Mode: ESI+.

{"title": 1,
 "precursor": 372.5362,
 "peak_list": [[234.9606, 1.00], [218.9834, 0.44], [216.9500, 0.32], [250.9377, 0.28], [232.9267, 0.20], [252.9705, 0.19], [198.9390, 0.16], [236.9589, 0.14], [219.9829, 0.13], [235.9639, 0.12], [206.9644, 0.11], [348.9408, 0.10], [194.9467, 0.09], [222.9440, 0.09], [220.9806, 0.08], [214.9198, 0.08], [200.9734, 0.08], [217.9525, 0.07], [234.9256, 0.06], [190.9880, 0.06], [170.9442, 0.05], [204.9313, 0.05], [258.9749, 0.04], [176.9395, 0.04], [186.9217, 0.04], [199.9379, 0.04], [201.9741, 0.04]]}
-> Reads as inorganic or metal-containing ion. Retention 0.2 min.

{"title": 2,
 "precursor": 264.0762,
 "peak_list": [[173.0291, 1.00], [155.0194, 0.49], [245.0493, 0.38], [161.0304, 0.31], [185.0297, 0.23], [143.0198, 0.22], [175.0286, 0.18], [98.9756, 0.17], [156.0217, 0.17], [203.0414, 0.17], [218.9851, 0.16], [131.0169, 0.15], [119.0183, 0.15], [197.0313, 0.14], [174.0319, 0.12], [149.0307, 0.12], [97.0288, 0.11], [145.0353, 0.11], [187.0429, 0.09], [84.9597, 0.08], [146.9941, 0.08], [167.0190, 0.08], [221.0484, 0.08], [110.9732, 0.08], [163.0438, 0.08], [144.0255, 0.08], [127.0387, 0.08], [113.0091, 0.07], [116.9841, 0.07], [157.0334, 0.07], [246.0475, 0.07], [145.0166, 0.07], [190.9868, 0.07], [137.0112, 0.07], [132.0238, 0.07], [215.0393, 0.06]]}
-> Small ions: 127.0387 C6H7O3+, 97.0288 C5H5O2+. No confident formula. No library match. Retention 0.3 min.

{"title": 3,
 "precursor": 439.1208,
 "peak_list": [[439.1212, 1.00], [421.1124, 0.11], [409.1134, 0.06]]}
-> Ion formula C18H24NaO11+; adduct and structure open. This scan alone may not settle the call. Retention 2.7 min.

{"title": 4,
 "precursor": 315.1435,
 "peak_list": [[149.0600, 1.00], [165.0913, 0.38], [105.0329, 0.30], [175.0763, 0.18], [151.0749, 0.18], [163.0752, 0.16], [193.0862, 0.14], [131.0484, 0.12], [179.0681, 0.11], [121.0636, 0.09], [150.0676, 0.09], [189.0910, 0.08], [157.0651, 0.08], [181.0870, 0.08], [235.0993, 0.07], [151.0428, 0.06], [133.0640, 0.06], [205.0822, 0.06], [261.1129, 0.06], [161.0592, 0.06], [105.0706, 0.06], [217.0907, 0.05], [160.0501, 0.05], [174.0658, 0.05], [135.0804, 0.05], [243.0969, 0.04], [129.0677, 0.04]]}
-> Tentative composition C15H23O7+. Retention 3.1 min.
Peak assignments: m/z 105.0329 C7H5O+ | m/z 105.0706 C8H9+ | m/z 131.0484 C9H7O+ | m/z 133.0640 C9H9O+ | m/z 135.0804 C9H11O+ | m/z 149.0600 C9H9O2+ | m/z 151.0749 C9H11O2+ | m/z 157.0651 C11H9O+ | m/z 161.0592 C10H9O2+ | m/z 163.0752 C10H11O2+ | m/z 165.0913 C10H13O2+ | m/z 189.0910 C12H13O2+ | m/z 193.0862 C11H13O3+ | m/z 261.1129 C15H17O4+

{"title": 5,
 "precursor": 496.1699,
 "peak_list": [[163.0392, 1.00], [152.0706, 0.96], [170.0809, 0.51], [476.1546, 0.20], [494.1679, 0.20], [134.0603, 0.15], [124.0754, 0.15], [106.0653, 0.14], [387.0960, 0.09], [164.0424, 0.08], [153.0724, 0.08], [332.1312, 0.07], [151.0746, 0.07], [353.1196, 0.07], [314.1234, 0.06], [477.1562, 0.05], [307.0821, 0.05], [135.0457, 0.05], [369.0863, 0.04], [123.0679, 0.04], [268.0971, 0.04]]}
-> Small ions: 152.0706 C8H10NO2+, 124.0754 C7H10NO+, 106.0653 C7H8N+. Ranked ion formulas (unconfirmed): C23H27N3NaO8+, score 0.12. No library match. Retention 3.1 min.

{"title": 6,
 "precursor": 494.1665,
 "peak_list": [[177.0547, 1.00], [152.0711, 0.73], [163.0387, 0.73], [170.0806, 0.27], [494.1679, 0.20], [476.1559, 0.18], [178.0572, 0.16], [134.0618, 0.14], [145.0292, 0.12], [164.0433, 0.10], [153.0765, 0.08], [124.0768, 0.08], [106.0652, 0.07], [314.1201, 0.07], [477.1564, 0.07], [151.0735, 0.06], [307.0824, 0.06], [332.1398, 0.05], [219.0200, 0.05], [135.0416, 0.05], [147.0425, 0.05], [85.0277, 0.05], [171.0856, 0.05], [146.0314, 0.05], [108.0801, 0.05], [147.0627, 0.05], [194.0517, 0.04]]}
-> Ion C23H28NO11+, likely [M+H]+ of C23H27NO11; structure open. Retention 3.2 min.
Peak assignments: m/z 85.0277 C4H5O2+ | m/z 106.0652 C7H8N+ | m/z 108.0801 C7H10N+ | m/z 145.0292 C9H5O2+ | m/z 152.0711 C8H10NO2+ | m/z 163.0387 C9H7O3+ | m/z 170.0806 C8H12NO3+ | m/z 177.0547 C10H9O3+ | m/z 307.0824 C15H15O7+ | m/z 476.1559 C23H26NO10+ | m/z 494.1679 C23H28NO11+ precursor
Candidates for C23H27NO11 [M+H]+, with the chance of each: Cc1ncc(COC2OC(COC(=O)C=Cc3ccc(O)c(O)c3)C(O)C(O)C2O)c(CO)c1O (in silico) 0.13 | none of these 0.87

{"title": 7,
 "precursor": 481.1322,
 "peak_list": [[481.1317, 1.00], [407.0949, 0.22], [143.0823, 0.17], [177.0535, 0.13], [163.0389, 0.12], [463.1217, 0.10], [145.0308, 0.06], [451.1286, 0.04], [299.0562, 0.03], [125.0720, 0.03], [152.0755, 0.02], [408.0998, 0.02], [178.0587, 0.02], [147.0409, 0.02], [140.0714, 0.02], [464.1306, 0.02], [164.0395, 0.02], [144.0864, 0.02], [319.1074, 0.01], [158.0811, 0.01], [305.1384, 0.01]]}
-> Ion C20H26NaO12+, likely [M+Na]+ of C20H26O12; structure open. Class: Organooxygen compounds. This scan alone may not settle the call. Retention 3.2 min.
Peak assignments: m/z 147.0409 C7H8NaO2+ | m/z 163.0389 C9H7O3+ | m/z 305.1384 C17H21O5+ | m/z 407.0949 C17H20NaO10+ | m/z 463.1217 C20H24NaO11+ | m/z 481.1317 C20H26NaO12+ precursor
Candidates for C20H26O12 [M+Na]+, with the chance of each: COc1cc(C=CCO)cc(OC)c1OC1OC(COC(=O)CC(=O)O)C(O)C(O)C1O (in silico) 0.16 | none of these 0.84

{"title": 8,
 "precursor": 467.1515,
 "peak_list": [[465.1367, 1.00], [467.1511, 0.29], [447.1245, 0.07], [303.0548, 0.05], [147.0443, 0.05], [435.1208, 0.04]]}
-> Tentative composition C20H28NaO11+. This scan alone may not settle the call. Retention 3.4 min.

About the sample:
Source given for the study: food metagenome
Mass spectrometer: maXis
Method: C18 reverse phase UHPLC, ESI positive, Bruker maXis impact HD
Food category: food_source_plant
Material: Sage
Extract: ethanol-water (19:1)
Setting: solid material, frozen
Dataset: GFOP - Food - Beverage - Data set 1
Keywords: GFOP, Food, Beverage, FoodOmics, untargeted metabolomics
